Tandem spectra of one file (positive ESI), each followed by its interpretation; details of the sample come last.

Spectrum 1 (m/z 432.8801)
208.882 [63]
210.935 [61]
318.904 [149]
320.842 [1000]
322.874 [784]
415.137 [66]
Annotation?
Reads as inorganic or metal-containing ion. This scan alone may not settle the call. Retention time: 5.4 min.

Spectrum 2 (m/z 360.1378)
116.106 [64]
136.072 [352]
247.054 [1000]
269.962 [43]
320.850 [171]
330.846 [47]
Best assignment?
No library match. Candidate ion formulas, none certain: C18H22N3O3S+ (score 0.46, explains 44%). Retention time: 5.5 min.

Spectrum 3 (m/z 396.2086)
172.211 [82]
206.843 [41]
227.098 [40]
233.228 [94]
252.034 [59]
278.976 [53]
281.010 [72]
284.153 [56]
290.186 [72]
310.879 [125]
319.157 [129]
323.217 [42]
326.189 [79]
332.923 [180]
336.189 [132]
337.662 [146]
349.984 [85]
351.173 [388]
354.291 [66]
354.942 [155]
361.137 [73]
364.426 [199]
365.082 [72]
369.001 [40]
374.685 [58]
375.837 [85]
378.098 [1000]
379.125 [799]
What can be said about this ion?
Tentative composition C23H27FN3O2+. This scan alone may not settle the call. Some main peaks are unassigned, so the spectrum may be mixed. Retention time: 5.6 min.

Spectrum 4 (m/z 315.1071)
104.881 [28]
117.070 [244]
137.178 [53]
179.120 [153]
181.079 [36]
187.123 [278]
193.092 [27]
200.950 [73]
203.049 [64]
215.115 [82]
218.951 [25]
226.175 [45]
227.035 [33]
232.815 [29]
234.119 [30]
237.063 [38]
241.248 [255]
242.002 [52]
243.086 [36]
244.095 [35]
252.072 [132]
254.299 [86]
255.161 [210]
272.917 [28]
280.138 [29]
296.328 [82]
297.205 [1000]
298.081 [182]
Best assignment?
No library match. Formula: undetermined. Precursor loses NH3 to 298.081. Small ions: 117.070 C9H9+. Retention time: 5.6 min.

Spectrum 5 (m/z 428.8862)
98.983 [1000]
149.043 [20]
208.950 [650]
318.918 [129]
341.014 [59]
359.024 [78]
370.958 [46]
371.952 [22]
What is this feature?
Reads as inorganic or metal-containing ion. Retention time: 5.9 min.

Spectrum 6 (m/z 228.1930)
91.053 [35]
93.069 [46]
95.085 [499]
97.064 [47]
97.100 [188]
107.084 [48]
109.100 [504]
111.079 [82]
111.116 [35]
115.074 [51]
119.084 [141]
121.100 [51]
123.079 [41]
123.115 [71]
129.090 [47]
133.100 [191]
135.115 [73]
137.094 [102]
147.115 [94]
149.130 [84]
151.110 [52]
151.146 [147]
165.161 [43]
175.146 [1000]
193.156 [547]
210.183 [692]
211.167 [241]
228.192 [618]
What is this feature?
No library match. Formula: undetermined. Precursor loses NH3 to 211.167, H2O to 210.183, H2O + NH3 to 193.156. Retention time: 5.9 min.

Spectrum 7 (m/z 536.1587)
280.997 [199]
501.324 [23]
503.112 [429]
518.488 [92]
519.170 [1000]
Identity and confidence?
Reads as siloxane background ion. This scan alone may not settle the call. Retention time: 6.0 min.

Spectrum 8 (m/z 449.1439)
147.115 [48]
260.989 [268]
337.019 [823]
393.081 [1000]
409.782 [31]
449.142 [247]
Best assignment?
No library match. Candidate ion formulas, none certain: C22H25O10+ (score 0.88, explains 72%). The first would be C22H24O10 as [M+H]+. Under C22H25O10+: fragments: 393.081 C18H17O10+, 337.019 C14H9O10+, 260.989 C8H5O10+. Precursor loses C4H8 to 393.081. Retention time: 6.3 min.

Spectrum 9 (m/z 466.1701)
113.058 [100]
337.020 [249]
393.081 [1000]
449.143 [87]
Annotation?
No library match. Formula: undetermined. Retention time: 6.4 min.

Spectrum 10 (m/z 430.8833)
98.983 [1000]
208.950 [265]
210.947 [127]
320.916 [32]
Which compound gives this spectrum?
Reads as inorganic or metal-containing ion. Retention time: 6.6 min.

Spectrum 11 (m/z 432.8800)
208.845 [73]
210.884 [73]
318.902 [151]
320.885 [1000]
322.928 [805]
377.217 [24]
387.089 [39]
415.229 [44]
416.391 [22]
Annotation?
Reads as inorganic or metal-containing ion. Retention time: 6.6 min.

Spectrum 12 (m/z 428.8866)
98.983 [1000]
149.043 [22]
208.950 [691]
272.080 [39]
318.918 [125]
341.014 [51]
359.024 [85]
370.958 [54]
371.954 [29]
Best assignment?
Reads as inorganic or metal-containing ion. Retention time: 6.9 min.

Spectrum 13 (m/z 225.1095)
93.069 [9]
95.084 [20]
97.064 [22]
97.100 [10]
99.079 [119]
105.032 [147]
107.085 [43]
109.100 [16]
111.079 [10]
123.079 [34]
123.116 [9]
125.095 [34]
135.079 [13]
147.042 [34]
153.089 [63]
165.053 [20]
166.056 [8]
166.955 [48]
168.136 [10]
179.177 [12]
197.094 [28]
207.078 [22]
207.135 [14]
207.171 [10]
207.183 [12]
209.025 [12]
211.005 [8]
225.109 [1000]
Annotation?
Tentative composition C10H18NaO4+. This spectrum alone may not be enough to confirm it. Retention time: 7.0 min.

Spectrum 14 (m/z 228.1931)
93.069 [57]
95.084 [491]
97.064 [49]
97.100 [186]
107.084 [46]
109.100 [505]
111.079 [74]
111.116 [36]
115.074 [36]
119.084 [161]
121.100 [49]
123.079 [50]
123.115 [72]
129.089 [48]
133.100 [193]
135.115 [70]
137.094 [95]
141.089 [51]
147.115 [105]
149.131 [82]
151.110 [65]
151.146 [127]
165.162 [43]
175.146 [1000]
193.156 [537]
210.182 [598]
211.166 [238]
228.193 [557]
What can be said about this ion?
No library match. Formula: undetermined. Precursor loses NH3 to 211.166, H2O to 210.182, H2O + NH3 to 193.156. Retention time: 7.0 min.

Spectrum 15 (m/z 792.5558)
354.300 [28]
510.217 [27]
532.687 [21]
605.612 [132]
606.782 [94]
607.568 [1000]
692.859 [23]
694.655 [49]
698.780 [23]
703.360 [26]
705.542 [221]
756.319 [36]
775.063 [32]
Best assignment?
Tentatively the lipid PE 40:6 (C45H78NO8P, [M+H]+). This scan alone may not settle the call. Retention time: 7.3 min.

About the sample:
Sample origin: Homo sapiens
Instrument: LTQ Orbitrap Velos
Run details: time: 48 h; material: cultured lung cells, lipid extract; method: lipidomics LC-MS/MS, positive mode, C18 column, LTQ Orbitrap Velos; extract: MPLEx chloroform/methanol, organic phase (lipids); strain: Calu-3; treatment: mock infection
Dataset: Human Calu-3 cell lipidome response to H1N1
Tags: omics, lipidomics, H7N9
